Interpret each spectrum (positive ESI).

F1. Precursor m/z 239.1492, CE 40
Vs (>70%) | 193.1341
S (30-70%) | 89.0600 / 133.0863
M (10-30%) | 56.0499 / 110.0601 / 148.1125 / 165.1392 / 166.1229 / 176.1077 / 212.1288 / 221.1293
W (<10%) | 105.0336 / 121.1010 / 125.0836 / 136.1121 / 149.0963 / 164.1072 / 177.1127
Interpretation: Small ions: 166.1229 C10H16NO+, 165.1392 C10H17N2+, 164.1072 C10H14NO+, 136.1121 C9H14N+, 133.0863 C6H13O3+, 110.0601 C6H8NO+, 89.0600 C4H9O2+, 56.0499 C3H6N+. The spectrum may be mixed. Elutes at 171 s.

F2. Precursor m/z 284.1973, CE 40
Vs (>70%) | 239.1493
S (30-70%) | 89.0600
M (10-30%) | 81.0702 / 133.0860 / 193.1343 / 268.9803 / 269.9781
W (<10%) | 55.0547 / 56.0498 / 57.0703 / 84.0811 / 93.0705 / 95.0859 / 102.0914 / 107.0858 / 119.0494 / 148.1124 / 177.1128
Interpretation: Tentative composition C14H26N3O3+. The call may need more than this one scan. Elutes at 167 s.

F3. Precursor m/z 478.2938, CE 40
Vs (>70%) | 86.0967 [C5H12N+]
S (30-70%) | 125.0002 [C2H6O4P+] / 337.2744 [C21H37O3+ (loss of C2H8NO4P)]
M (10-30%) | 57.0701 [C4H9+] / 62.0604 [C2H8NO+] / 67.0544 [C5H7+] / 71.0732 / 81.0700 [C6H9+] / 95.0857 [C7H11+] / 163.0158 [C5H8O4P+] / 184.0740 [C5H15NO4P+]
W (<10%) | 55.0546 [C4H7+] / 69.0700 [C5H9+] / 71.0859 [C5H11+] / 83.0856 [C6H11+] / 98.9844 [H4O4P+] / 109.1011 [C8H13+] / 419.2575 [C21H40O6P+ (loss of C2H5NO)]
Interpretation: Tentative composition C23H45NO7P+. Class: Glycerophospholipids. Elutes at 174 s.

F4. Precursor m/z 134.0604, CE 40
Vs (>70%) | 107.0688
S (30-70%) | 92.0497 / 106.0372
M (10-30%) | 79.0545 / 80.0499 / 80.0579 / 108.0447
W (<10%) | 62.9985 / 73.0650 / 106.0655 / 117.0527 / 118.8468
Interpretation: Composition C8H8NO+; not identified further. Much of the strong signal is not assigned to this ion. Elutes at 169 s.

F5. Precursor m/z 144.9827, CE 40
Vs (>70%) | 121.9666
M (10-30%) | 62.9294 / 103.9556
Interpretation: Likely inorganic or metal-containing ion. Elutes at 165 s.

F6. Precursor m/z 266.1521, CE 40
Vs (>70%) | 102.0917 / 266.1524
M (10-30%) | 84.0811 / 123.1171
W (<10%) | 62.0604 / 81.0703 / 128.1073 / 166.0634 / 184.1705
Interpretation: Tentative formulas, best first: C11H25NO4P+ (86% of fragment height). Small ions: 128.1073 C7H14NO+, 123.1171 C9H15+, 102.0917 C5H12NO+, 84.0811 C5H10N+, 81.0703 C6H9+. Elutes at 165 s.

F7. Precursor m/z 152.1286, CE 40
Vs (>70%) | 73.0650 [C4H9O+ (loss of C2H9NO2)] / 136.0397
S (30-70%) | 59.0495 [C3H7O+ (loss of C3H11NO2)] / 89.0601 [C4H9O2+ (loss of C2H9NO)] / 135.1017 [C6H15O3+ (loss of NH3)]
M (10-30%) | 86.0603 / 90.0632 / 92.0498 / 108.0449
W (<10%) | 93.0702 / 106.0650 / 107.0487 / 110.0605 / 111.0811 / 117.0910 [C6H13O2+ (loss of H2O + NH3)] / 124.0761 / 134.0603 / 135.0816
Interpretation: Likely 2-(2-Ethoxyethoxy)ethanol, CCOCCOCCO (C6H14O3, [M+NH4]+). Class: Organooxygen compounds. Elutes at 165 s.
Structure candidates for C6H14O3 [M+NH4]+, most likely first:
2-(2-Ethoxyethoxy)ethanol, CCOCCOCCO (75%)
not listed (25%)

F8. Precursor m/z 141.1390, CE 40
Vs (>70%) | 112.0870
S (30-70%) | 70.0655 [C4H8N+ (loss of C4H9N)] / 85.0764 [C4H9N2+ (loss of C4H8)] / 98.0718 / 98.0970 [C6H12N+ (loss of C2H5N)] / 141.1396 [C8H17N2+ (precursor)]
M (10-30%) | 57.8959 / 72.0810 [C4H10N+ (loss of C4H7N)] / 96.0810 [C6H10N+ (loss of C2H7N)] / 97.0762 [C5H9N2+ (loss of C3H8)]
Interpretation: Ion C8H17N2+, likely [M+H]+ of C8H16N2; structure open. The spectrum may be mixed. Elutes at 167 s.

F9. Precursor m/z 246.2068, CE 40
Vs (>70%) | 246.2090
S (30-70%) | 102.0917 / 146.1180
M (10-30%) | 85.0651 / 106.0866
W (<10%) | 57.0702 / 62.0604 / 73.0286 / 81.0700 / 84.0811 / 106.0672 / 123.1173 / 130.0654 / 146.0605 / 146.0985 / 159.0923 / 188.0713 / 201.1024
Interpretation: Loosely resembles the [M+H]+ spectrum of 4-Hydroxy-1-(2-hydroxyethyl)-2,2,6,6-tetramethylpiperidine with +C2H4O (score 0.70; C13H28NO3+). Tentative formulas, best first: C13H28NO3+ (73% of fragment height). The first would be C13H27NO3 as [M+H]+. Assuming C13H28NO3+: fragment formulas: 146.1180 C7H16NO2+, 123.1173 C9H15+, 106.0866 C4H12NO2+, 102.0917 C5H12NO+, 85.0651 C5H9O+, 84.0811 C5H10N+, 81.0700 C6H9+, 73.0286 C3H5O2+, 62.0604 C2H8NO+, 57.0702 C4H9+. Elutes at 173 s.

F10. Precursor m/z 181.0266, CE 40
Vs (>70%) | 181.0265 [C5H10O5P+ (precursor)]
M (10-30%) | 83.0494 [C5H7O+ (loss of H3PO4)] / 98.9845 [H4O4P+ (loss of C5H6O)]
W (<10%) | 55.0546 [C4H7+ (loss of CH3O5P)] / 65.0388 [C5H5+ (loss of H5O5P)] / 71.0494 [C4H7O+ (loss of CH3O4P)] / 93.0701 / 95.0860 / 106.0370 / 107.0859 / 121.1016 / 123.0807 / 124.0395 / 135.0556 / 135.0809 / 135.1169 / 139.0757 / 151.0158 [C4H8O4P+ (loss of CH2O)]
Interpretation: Tentative composition C5H10O5P+. This ion alone may not settle the call. Elutes at 173 s.

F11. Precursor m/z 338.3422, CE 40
Vs (>70%) | 338.3424 [C22H44NO+ (precursor)]
S (30-70%) | 69.0701 [C5H9+]
M (10-30%) | 55.0547 [C4H7+] / 57.0702 [C4H9+] / 67.0546 [C5H7+] / 71.0858 [C5H11+] / 81.0702 [C6H9+] / 83.0858 [C6H11+] / 95.0857 [C7H11+] / 97.1016 [C7H13+] / 107.0859 [C8H11+] / 109.1014 [C8H13+] / 111.1170 [C8H15+] / 121.1017 [C9H13+] / 135.1173 [C10H15+] / 303.3046 [C22H39+ (loss of H2O + NH3)] / 321.3161 [C22H41O+ (loss of NH3)]
W (<10%) | 93.0699 [C7H9+]
Interpretation: Ion C22H44NO+, likely [M+H]+ of C22H43NO; structure open. Class: Fatty Acyls. Elutes at 172 s.

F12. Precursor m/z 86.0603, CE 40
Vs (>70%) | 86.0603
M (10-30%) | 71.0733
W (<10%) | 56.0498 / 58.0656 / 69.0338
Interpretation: Ion C4H8NO+, likely [M+H]+ of C4H7NO; structure open. Elutes at 172 s.

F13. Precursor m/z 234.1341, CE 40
Vs (>70%) | 217.1075 [C10H17O5+ (loss of NH3)]
S (30-70%) | 155.0707 [C8H11O3+ (loss of C2H9NO2)] / 173.0814 [C8H13O4+ (loss of C2H7NO)]
M (10-30%) | 111.0443 [C6H7O2+ (loss of C4H13NO3)] / 187.8834 / 210.8994
W (<10%) | 55.0547 [C4H7+ (loss of C6H13NO5)] / 83.0494 [C5H7O+ (loss of C5H13NO4)] / 101.0601 [C5H9O2+ (loss of C5H11NO3)] / 129.0552 [C6H9O3+ (loss of C4H11NO2)] / 144.9935 / 199.0971 [C10H15O4+ (loss of H2O + NH3)]
Interpretation: [M+NH4]+ of C10H16O5; probably Lactone G (AA-DEG), O=C1CCCCC(=O)OCCOCCO1 or a near isomer. Elutes at 166 s.
Structure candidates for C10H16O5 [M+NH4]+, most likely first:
Lactone G (AA-DEG), O=C1CCCCC(=O)OCCOCCO1 (42%)
not listed (58%)

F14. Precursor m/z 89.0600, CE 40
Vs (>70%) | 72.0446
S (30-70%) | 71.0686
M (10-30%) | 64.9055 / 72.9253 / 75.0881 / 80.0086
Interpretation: Tentative composition C4H9O2+. Possibly formed in the source. Much of the strong signal is not assigned to this ion. Elutes at 175 s.

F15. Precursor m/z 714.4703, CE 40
Vs (>70%) | 159.0768 [C6H11N2O3+] / 473.1926 [C24H29N2O8+]
M (10-30%) | 72.0446 [C3H6NO+] / 107.0495 [C7H7O+ hydroxybenzyl] / 141.0662 [C6H9N2O2+] / 307.1294 [C15H19N2O5+]
W (<10%) | 149.0600 [C9H9O2+] / 163.1121 [C11H15O+] / 219.1747 [C15H23O+] / 363.1912 [C19H27N2O5+] / 529.2557 [C28H37N2O8+ (loss of C12H27N)]
Interpretation: Likely Antioxidant 697, CC(C)(C)c1cc(CCC(=O)OCCNC(=O)C(=O)NCCOC(=O)CCc2cc(C(C)(C)C)c(O)c(C(C)(C)C)c2)cc(C(C)(C)C)c1O (C40H60N2O8, [M+NH4]+). Class: Carboxylic acids and derivatives. Elutes at 173 s.
Structure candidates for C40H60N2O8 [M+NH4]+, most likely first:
Antioxidant 697, CC(C)(C)c1cc(CCC(=O)OCCNC(=O)C(=O)NCCOC(=O)CCc2cc(C(C)(C)C)c(O)c(C(C)(C)C)c2)cc(C(C)(C)C)c1O (87%)
not listed (13%)

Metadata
Acquired on: Thermo Q Exactive HF-X Orbitrap
Method: positive ion data-dependent MS/MS
Run type: pooled QC
Run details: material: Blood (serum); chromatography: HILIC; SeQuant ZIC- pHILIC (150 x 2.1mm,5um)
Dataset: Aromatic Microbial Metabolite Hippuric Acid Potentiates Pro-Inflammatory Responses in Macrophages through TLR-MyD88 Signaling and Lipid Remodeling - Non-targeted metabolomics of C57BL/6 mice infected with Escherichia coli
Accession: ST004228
